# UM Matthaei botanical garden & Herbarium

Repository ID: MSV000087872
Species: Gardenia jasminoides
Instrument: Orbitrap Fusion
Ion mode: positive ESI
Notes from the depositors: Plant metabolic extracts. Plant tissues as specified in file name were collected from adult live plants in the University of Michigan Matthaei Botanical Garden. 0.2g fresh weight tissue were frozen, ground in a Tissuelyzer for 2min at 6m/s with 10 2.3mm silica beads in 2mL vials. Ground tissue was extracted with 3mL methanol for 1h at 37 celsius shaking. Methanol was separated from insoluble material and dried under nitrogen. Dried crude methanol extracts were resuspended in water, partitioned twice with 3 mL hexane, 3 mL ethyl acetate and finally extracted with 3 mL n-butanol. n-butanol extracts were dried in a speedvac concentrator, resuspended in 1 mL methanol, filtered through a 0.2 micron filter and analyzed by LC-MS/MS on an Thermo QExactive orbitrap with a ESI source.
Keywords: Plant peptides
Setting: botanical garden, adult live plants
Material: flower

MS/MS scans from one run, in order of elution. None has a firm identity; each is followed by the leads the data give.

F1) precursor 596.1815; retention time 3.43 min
over 33%:
189.0544 [C11H9O3+] / 207.0649 [C11H11O4+] / 381.0809
8 to 33%:
147.0439 [C9H7O2+] / 165.0543 [C9H9O3+] / 175.0388 [C10H7O3+] / 179.0701 [C10H11O3+] / 193.0492 [C10H9O4+] / 225.0754 [C11H13O5+]
up to 8%:
64.8899 / 85.0292 / 119.0499 / 336.0425 / 349.0555 / 399.0928 [C17H19O11+]
-> Ion C23H34NO17+, likely [M+NH4]+ of C23H30O17; structure open. Class: Prenol lipids. Confidence 0.99.

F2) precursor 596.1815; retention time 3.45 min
over 33%:
147.0439 [C9H7O2+] / 175.0388 [C10H7O3+] / 189.0544 [C11H9O3+] / 207.0647 [C11H11O4+] / 225.0755 [C11H13O5+] / 381.0803
8 to 33%:
165.0549 [C9H9O3+] / 179.0705 [C10H11O3+] / 193.0490 [C10H9O4+] / 349.0548
up to 8%:
119.0491 [C8H7O+] / 145.0495 [C6H9O4+] / 169.9778 / 341.3759 / 463.3268
-> Ion C23H34NO17+, likely [M+NH4]+ of C23H30O17; structure open. Class: Prenol lipids. Confidence 0.99.

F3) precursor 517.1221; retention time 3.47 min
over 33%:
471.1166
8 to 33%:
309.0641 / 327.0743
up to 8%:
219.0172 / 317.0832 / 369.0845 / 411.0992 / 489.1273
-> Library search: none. Ranked ion formulas (unconfirmed): C25H22N2NaO9+ (score 0.16, explains 74%). Mass differences fit CH2O2 to 471.1166.

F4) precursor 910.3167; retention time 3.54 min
over 33%:
85.0288 [C4H5O2+] / 127.0389 [C6H7O3+] / 145.0494 [C6H9O4+] / 163.0598 [C6H11O5+]
8 to 33%:
97.0287 [C5H5O2+] / 123.0441 [C7H7O2+] / 285.0967 [C13H17O7+] / 325.1123 [C12H21O10+]
up to 8%:
91.0393 [C3H7O3+] / 109.0285 / 144.0654 / 180.0868 / 289.0910 / 324.1280 / 464.1762
-> Ion C38H56NO24+, likely [M+NH4]+ of C38H52O24; structure open. Confidence 0.81.

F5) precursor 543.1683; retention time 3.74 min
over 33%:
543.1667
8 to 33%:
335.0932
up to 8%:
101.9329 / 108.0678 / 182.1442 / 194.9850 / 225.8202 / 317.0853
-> Composition C22H32NaO14+; not identified further. A better scan would help confirm this.

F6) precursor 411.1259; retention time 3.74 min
over 33%:
249.0729 [C11H14NaO5+]
8 to 33%:
205.0825 / 411.1230 [precursor]
up to 8%:
85.0291 / 185.0419 [C6H10NaO5+] / 221.0335 / 337.6742
-> Ion C17H24NaO10+, likely [M+Na]+ of C17H24O10; structure open. Confidence 0.87.
Possible structures for C17H24O10 [M+Na]+ (probability): Verbenalin, COC(=O)C1=COC(OC2OC(CO)C(O)C(O)C2O)C2C(C)CC(=O)C12 (0.15) | Geniposide, COC(=O)C1=COC(OC2OC(CO)C(O)C(O)C2O)C2C(CO)=CCC12 (0.09) | none of these (0.76)

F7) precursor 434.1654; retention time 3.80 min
over 33%:
105.0337 [C7H5O+] / 267.0859 [C13H15O6+]
8 to 33%:
73.0290 [C3H5O2+] / 85.0289 [C4H5O2+] / 115.0389 [C5H7O3+] / 127.0389 [C6H7O3+] / 145.0493 [C6H9O4+] / 231.0652 [C13H11O4+] / 249.0751
up to 8%:
57.0342 [C3H5O+] / 61.0292 / 69.0341 / 97.0289 [C5H5O2+] / 123.0441 / 133.0494 [C5H9O4+] / 209.1534 / 237.0752
-> Ion C18H28NO11+, likely [M+NH4]+ of C18H24O11; structure open. Confidence 1.00.
Possible structures for C18H24O11 [M+NH4]+ (probability): O=C(OC1OC(COC2OCC(O)C(O)C2O)C(O)C(O)C1O)c1ccccc1 (0.10) | none of these (0.90)

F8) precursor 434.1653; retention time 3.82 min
over 33%:
105.0337 [C7H5O+] / 267.0860 [C13H15O6+]
8 to 33%:
73.0290 [C3H5O2+] / 85.0287 [C4H5O2+] / 127.0389 [C6H7O3+] / 145.0491 [C6H9O4+] / 231.0661 [C13H11O4+] / 249.0757
up to 8%:
57.0342 [C3H5O+] / 61.0291 / 69.0341 / 97.0287 [C5H5O2+] / 115.0391 [C5H7O3+] / 123.0440 [C7H7O2+] / 133.0496 [C5H9O4+]
-> Ion C18H28NO11+, likely [M+NH4]+ of C18H24O11; structure open. Confidence 1.00.
Possible structures for C18H24O11 [M+NH4]+ (probability): O=C(OC1OC(COC2OCC(O)C(O)C2O)C(O)C(O)C1O)c1ccccc1 (0.10) | none of these (0.90)
